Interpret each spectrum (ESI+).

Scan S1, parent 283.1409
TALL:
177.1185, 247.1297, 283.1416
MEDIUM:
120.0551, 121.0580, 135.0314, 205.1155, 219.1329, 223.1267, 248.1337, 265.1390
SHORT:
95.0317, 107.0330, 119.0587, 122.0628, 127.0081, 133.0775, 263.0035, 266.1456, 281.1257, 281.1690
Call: Tentative composition C12H19N4O4+. Another ion of the same compound would help confirm this. Much of the strong signal is not assigned to this ion. RT = 2.7 min

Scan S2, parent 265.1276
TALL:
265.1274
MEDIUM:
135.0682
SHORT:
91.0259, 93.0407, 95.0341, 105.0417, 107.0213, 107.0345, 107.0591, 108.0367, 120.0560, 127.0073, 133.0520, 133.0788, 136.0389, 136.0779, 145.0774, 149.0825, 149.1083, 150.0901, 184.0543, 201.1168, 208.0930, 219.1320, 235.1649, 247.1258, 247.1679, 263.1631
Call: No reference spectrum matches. No formula scored well. RT = 2.9 min

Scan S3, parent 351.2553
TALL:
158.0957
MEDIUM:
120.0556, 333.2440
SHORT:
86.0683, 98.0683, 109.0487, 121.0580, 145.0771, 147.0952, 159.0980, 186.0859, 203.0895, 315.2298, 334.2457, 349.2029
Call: Ion formula C21H35O4+; adduct and structure open. A better scan would help confirm this. Much of the strong signal is not assigned to this ion. RT = 3.0 min

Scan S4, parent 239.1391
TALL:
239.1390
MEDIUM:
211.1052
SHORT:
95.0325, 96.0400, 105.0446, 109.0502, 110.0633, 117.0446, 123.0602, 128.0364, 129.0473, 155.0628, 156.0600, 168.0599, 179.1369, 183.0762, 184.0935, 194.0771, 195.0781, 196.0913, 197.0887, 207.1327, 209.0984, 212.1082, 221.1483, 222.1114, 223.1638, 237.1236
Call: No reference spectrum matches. No formula scored well. Precursor loses NH3 to 222.1114. Small ions: 105.0446 C6H5N2+. RT = 3.0 min

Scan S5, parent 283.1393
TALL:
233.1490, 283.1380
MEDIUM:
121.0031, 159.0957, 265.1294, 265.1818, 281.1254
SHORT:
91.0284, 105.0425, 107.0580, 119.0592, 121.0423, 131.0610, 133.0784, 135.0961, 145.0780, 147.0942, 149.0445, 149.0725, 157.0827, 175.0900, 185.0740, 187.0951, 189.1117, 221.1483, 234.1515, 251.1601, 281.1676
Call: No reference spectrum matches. No formula scored well. Small ions: 91.0284 C5H3N2+. RT = 3.0 min

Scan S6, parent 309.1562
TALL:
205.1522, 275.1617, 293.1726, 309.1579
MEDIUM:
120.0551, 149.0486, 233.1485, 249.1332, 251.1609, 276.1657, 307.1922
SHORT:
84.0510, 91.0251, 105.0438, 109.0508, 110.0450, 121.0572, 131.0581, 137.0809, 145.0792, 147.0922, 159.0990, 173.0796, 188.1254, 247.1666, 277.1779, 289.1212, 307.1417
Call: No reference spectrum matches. No formula scored well. Precursor loses C2H4O2 to 249.1332. Small ions: 120.0551 C6H6N3+. RT = 3.1 min

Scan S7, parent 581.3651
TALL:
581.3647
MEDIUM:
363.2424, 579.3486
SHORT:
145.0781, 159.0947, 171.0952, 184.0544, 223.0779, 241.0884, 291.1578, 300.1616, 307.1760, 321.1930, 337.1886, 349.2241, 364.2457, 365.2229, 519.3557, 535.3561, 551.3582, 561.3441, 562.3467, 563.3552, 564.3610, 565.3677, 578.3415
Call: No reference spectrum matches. No formula scored well. Precursor loses H2O to 563.3552, CH2O2 to 535.3561. RT = 3.2 min

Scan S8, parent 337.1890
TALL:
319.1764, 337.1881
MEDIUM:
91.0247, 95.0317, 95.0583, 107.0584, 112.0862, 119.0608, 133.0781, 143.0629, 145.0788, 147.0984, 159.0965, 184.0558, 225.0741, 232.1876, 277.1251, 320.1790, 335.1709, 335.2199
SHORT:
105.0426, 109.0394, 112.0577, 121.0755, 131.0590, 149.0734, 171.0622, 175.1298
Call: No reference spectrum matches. No formula scored well. Precursor loses H2O to 319.1764. Small ions: 121.0755 C7H9N2+, 119.0608 C7H7N2+, 112.0862 C5H10N3+, 109.0394 C5H5N2O+. RT = 3.3 min

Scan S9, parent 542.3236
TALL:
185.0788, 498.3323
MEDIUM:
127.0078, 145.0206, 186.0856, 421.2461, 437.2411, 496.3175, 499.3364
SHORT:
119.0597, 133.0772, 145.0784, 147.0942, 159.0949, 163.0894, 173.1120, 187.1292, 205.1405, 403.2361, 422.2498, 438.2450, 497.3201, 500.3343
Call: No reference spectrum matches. No formula scored well. Precursor loses CO2 to 498.3323, CH2O2 to 496.3175. RT = 3.4 min

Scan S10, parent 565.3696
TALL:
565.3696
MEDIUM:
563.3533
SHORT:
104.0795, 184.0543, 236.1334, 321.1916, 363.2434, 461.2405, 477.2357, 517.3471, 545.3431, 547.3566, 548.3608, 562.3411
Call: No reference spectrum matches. Tentative formulas, best first: C31H53N2O5S+ (71% of fragment height). Precursor loses H2O to 547.3566. RT = 3.4 min

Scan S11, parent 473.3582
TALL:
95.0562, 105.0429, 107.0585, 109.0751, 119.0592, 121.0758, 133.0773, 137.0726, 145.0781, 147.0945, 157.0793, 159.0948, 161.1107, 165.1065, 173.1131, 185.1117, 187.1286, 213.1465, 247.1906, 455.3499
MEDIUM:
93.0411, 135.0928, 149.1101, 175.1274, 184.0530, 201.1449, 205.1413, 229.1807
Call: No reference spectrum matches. No formula scored well. Small ions: 121.0758 C7H9N2+. RT = 3.5 min

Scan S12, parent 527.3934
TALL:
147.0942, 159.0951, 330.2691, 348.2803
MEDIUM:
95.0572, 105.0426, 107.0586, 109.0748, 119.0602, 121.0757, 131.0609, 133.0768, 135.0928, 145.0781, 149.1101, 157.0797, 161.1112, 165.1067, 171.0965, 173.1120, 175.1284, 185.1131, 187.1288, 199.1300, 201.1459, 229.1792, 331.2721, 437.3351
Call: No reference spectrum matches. No formula scored well. Small ions: 121.0757 C7H9N2+, 119.0602 C7H7N2+. RT = 3.6 min

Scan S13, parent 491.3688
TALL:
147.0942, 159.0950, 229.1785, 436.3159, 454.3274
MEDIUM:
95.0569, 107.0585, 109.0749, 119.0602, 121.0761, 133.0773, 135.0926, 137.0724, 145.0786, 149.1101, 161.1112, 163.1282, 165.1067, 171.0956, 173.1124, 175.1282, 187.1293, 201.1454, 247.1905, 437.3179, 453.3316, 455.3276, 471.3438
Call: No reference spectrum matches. No formula scored well. Small ions: 121.0761 C7H9N2+, 119.0602 C7H7N2+. RT = 3.6 min

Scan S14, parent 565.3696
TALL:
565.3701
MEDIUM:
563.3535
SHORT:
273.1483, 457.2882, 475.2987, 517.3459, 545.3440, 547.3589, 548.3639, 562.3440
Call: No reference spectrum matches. Tentative formulas, best first: C39H49O3+ (92% of fragment height). The first would be C39H48O3 as [M+H]+. If C39H49O3+: peaks explained: 547.3589 C39H47O2+, 517.3459 C38H45O+, 475.2987 C35H39O+, 273.1483 C17H21O3+. Precursor loses H2O to 547.3589. RT = 3.6 min

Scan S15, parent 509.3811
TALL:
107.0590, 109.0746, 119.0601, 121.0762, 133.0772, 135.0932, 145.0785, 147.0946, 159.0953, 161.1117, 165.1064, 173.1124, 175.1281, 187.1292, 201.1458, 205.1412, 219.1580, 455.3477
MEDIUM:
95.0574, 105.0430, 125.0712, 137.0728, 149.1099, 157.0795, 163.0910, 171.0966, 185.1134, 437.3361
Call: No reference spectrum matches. No formula scored well. Precursor loses 3 H2O to 455.3477. Small ions: 125.0712 C6H9N2O+, 121.0762 C7H9N2+, 119.0601 C7H7N2+. RT = 3.6 min

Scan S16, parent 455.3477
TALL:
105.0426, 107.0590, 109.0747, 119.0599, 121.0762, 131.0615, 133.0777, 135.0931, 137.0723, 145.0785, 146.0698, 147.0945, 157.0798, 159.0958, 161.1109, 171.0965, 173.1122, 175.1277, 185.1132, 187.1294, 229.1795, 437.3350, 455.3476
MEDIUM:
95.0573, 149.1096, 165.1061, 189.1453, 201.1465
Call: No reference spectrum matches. No formula scored well. Precursor loses H2O to 437.3350. Small ions: 121.0762 C7H9N2+, 119.0599 C7H7N2+. RT = 3.6 min

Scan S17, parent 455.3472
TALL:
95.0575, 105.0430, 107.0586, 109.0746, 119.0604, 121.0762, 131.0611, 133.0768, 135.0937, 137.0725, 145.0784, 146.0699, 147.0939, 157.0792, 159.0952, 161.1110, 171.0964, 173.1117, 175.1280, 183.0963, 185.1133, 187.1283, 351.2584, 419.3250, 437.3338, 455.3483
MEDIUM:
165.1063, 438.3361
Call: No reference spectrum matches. No formula scored well. Precursor loses 2 H2O to 419.3250. Small ions: 121.0762 C7H9N2+, 119.0604 C7H7N2+. RT = 3.7 min

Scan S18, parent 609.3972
TALL:
609.3971 [C32H58NaO9+ (precursor)]
MEDIUM:
549.3747 [C30H54NaO7+ (loss of C2H4O2)]
SHORT:
274.1556, 531.3643 [C30H52NaO6+ (loss of C2H6O3)], 547.3568, 550.3793, 551.3803, 607.3808
Call: Tentative composition C32H58NaO9+. Estimated probability 0.55. RT = 3.7 min.
Possible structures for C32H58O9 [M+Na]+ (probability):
  12% Cryptocaryol D, CCCCCCCCCCCCCCCC(CC(O)CC(O)CC(O)CC(O)CC1OC(=O)C=CC1O)OC(C)=O
  88% something else

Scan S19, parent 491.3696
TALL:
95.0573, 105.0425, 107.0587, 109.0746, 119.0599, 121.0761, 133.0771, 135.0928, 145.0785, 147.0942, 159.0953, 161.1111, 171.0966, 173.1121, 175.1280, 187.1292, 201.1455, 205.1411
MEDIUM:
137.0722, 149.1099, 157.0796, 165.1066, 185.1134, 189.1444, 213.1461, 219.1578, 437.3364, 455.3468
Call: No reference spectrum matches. No formula scored well. Precursor loses 2 H2O to 455.3468, 3 H2O to 437.3364. Small ions: 121.0761 C7H9N2+, 119.0599 C7H7N2+. RT = 3.7 min

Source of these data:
Source: Cortinarius causticus
Acquired on: impact HD
Run details: material: mushroom fruiting body tissue; extract: methanol; setting: wild collected, mushroom festival, rural
Data set: Mount Pisgah Mushrooms 2019 Samples
